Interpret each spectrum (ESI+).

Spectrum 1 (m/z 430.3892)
strong (>30%): 311.2939 [C20H39O2+]
medium (5-30%): 312.2986 430.3916 [C25H52NO4+ precursor]
weak (<5%): 71.0858
Assignment: [M]+ of C25H52NO4; a weak lead is bis(2-hydroxyethyl)-methyl-(2-octadecanoyloxyethyl)azanium, CCCCCCCCCCCCCCCCCC(=O)OCC[N+](C)(CCO)CCO or something close to it. RT = 10.6 min.
Candidates, with the chance of each: bis(2-hydroxyethyl)-methyl-(2-octadecanoyloxyethyl)azanium, CCCCCCCCCCCCCCCCCC(=O)OCC[N+](C)(CCO)CCO as [M]+ (0.36); 2-(2-prop-2-enoxyethoxy)ethyl octadecanoate, C=CCOCCOCCOC(=O)CCCCCCCCCCCCCCCCC as [M+NH4]+ (0.04); 2-[2-[2-(methylamino)ethoxy]ethoxy]ethyl octadecanoate, CCCCCCCCCCCCCCCCCC(=O)OCCOCCOCCNC as [M+H]+ (0.03); something else (0.57)

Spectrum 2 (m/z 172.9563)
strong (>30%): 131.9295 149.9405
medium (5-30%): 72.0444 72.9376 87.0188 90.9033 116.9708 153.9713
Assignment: Likely inorganic or metal-containing ion. RT = 11.2 min

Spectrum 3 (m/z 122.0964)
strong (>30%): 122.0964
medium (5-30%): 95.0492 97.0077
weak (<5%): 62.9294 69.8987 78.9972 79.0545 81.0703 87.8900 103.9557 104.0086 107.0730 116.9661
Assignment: Tentative composition C8H12N+. RT = 8.6 min

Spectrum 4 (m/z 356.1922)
strong (>30%): 73.0287 [C3H5O2+] 89.0597 [C4H9O2+] 133.0860 [C6H13O3+]
medium (5-30%): 90.9769 177.1120 [C8H17O4+] 283.1769 311.1708 [C13H27O8+ (loss of CH3NO)]
weak (<5%): 69.9395 109.9135 215.2467 231.1770
Assignment: Likely formula C14H26O9 ([M+NH4]+, ion C14H30NO9+). RT = 10.0 min.
Candidates for C14H26O9 [M+NH4]+, with the chance of each: O=C(O)CCOCCOCCOCCOCCOCCC(=O)O (0.17); O=COCCOCCOCCOCCOCCOCCOC=O (in silico) (0.06); something else (0.77)

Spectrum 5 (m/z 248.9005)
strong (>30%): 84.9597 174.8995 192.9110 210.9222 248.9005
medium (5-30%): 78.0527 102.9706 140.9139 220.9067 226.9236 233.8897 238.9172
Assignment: Likely inorganic or metal-containing ion. RT = 6.4 min

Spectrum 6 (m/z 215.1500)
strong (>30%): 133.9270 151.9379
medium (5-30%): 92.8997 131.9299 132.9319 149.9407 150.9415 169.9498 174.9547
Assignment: Likely inorganic or metal-containing ion. RT = 10.6 min

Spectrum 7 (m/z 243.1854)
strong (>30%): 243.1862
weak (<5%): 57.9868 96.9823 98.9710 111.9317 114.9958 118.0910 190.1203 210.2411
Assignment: Tentative composition C16H23N2+. This ion alone may not settle the call. RT = 10.7 min

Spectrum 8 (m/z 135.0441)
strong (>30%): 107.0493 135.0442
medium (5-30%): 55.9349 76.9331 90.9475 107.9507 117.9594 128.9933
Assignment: Ion formula C8H7O2+; adduct and structure open. May be an in-source fragment. RT = 9.8 min

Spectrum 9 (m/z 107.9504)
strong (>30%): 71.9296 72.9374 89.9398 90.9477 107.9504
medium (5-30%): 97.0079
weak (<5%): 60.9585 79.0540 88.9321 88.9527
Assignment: Likely inorganic or metal-containing ion. RT = 7.5 min

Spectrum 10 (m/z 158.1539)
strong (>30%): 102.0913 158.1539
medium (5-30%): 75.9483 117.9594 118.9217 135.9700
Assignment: Likely formula C9H19NO ([M+H]+, ion C9H20NO+). RT = 11.1 min

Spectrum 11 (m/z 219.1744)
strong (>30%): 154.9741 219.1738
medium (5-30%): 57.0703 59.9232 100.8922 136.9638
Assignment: Likely formula C15H22O ([M+H]+, ion C15H23O+). RT = 10.2 min

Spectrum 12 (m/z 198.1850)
strong (>30%): 115.9643 158.1539 [C9H20NO+ (loss of C3H4)]
medium (5-30%): 74.0966 [C4H12N+] 74.9379 91.0542 [C7H7+] 102.0913 [C5H12NO+ (loss of C7H12)] 113.9636 133.9739 198.1851 [C12H24NO+ precursor]
weak (<5%): 57.0704 [C4H9+] 72.9372 131.9742 139.0755
Assignment: Tentative composition C12H24NO+. The call may need more than this one scan. RT = 10.3 min

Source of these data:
Acquired on: Q Exactive
Run type: blank
Method: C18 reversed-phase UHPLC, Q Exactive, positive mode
Study: SEED - Rat Cecum
